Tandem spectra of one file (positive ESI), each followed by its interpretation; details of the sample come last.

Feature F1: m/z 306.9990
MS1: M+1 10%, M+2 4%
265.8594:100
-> Reads as inorganic or metal-containing ion. This scan alone may not settle the call. Retention 18.0 min. Collision energy 35.

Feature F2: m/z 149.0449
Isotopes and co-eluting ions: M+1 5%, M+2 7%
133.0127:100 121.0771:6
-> Ion formula probably C5H9O5+. Retention 18.0 min. Collision energy 35.

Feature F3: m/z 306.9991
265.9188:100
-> Reads as inorganic or metal-containing ion. This scan alone may not settle the call. Retention 18.0 min. Collision energy 35.

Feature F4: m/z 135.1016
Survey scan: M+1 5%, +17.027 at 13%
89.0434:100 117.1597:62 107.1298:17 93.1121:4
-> The ion is C6H15O3+. This scan alone may not settle the call. Much of the strong signal is not assigned to this ion. Retention 18.0 min. Collision energy 35.

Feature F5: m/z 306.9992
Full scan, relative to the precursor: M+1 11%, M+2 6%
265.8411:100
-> Reads as inorganic or metal-containing ion. Retention 18.1 min. Collision energy 35.

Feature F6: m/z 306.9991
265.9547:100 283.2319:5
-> Reads as inorganic or metal-containing ion. Retention 18.1 min. Collision energy 35.

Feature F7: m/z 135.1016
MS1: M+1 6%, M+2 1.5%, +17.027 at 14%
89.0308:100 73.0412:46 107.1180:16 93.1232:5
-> The ion is C6H15O3+. This scan alone may not settle the call. Much of the strong signal is not assigned to this ion. Retention 18.1 min. Collision energy 35.

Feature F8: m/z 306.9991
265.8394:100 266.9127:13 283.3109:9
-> Reads as inorganic or metal-containing ion. This scan alone may not settle the call. Retention 18.2 min. Collision energy 35.

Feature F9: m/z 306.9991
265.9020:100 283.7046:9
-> Reads as inorganic or metal-containing ion. Retention 18.2 min. Collision energy 35.

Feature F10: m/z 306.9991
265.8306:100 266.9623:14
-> Reads as inorganic or metal-containing ion. Retention 18.2 min. Collision energy 35.

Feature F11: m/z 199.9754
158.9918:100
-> Reads as inorganic or metal-containing ion. This scan alone may not settle the call. The spectrum may be mixed. Retention 18.3 min. Collision energy 35.

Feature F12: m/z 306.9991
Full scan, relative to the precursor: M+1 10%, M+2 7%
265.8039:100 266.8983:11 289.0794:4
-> Reads as inorganic or metal-containing ion. This scan alone may not settle the call. Retention 18.3 min. Collision energy 35.

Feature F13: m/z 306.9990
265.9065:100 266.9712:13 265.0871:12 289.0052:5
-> Reads as inorganic or metal-containing ion. This scan alone may not settle the call. Retention 18.3 min. Collision energy 35.

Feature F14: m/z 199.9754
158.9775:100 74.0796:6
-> Reads as inorganic or metal-containing ion. This scan alone may not settle the call. The spectrum may be mixed. Retention 18.3 min. Collision energy 35.

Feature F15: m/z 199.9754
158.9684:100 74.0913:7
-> Reads as inorganic or metal-containing ion. This scan alone may not settle the call. The spectrum may be mixed. Retention 18.4 min. Collision energy 35.

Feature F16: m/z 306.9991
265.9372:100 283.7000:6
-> Reads as inorganic or metal-containing ion. Retention 18.4 min. Collision energy 35.

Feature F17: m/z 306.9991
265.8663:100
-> Reads as inorganic or metal-containing ion. This scan alone may not settle the call. Retention 18.4 min. Collision energy 35.

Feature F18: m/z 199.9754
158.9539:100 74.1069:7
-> Reads as inorganic or metal-containing ion. The spectrum may be mixed. Retention 18.4 min. Collision energy 35.

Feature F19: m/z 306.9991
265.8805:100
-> Reads as inorganic or metal-containing ion. This scan alone may not settle the call. Retention 18.5 min. Collision energy 35.

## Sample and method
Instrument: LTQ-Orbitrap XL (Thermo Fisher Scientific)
Sample metadata: blank or medium control
Data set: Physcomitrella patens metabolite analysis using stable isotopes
